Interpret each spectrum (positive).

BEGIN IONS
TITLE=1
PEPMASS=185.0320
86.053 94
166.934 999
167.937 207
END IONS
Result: Likely inorganic or metal-containing ion. The spectrum may be mixed. Elutes at 11.7 min. Collision energy 35.

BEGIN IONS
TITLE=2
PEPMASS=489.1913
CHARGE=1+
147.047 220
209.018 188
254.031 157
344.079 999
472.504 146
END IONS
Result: Candidate ion formulas, none certain: C25H28F3N4OS+ (86% of fragment height). Elutes at 11.8 min. Collision energy 35.

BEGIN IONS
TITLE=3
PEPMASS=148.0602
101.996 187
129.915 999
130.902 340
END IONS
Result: Ion formula probably C5H10NO4+. This scan alone may not settle the call. Some main peaks are unassigned, so the spectrum may be mixed. Elutes at 12.0 min. Collision energy 35.

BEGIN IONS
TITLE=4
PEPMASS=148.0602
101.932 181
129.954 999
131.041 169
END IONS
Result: Ion formula probably C5H10NO4+. Some main peaks are unassigned, so the spectrum may be mixed. Elutes at 12.0 min. Collision energy 35.

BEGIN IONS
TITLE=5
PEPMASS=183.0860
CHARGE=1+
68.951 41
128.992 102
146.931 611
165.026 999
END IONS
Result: Ion formula C6H15O6+; adduct and structure open. This scan alone may not settle the call. Some main peaks are unassigned, so the spectrum may be mixed. The spectrum may be mixed. Elutes at 12.1 min. Collision energy 35.

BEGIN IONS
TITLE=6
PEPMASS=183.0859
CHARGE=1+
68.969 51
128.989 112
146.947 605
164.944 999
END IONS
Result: Ion formula C6H15O6+; adduct and structure open. This scan alone may not settle the call. Some main peaks are unassigned, so the spectrum may be mixed. The spectrum may be mixed. Elutes at 12.2 min. Collision energy 35.

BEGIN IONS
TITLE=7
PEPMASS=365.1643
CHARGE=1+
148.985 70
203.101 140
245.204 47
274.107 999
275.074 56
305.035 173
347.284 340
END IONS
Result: Ion formula probably C12H29O12+. This ion alone may not settle the call. Elutes at 12.2 min. Collision energy 35.

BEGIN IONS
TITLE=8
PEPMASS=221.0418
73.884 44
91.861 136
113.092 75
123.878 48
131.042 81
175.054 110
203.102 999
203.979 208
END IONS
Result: Ion formula C6H14KO6+; adduct and structure open. This ion alone may not settle the call. Some main peaks are unassigned, so the spectrum may be mixed. Elutes at 12.2 min. Collision energy 35.

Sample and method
Listed for the study as a whole: Petroselinum crispum, blank sample
MS platform: LTQ-FT (Thermo Fisher Scientific)
Run details: tissue: shoot; treatment: greenhouse grown, 34S labeled; organism: Petroselinum crispum; cultivar: Paramount
Study: LC-MS analysis of parsley
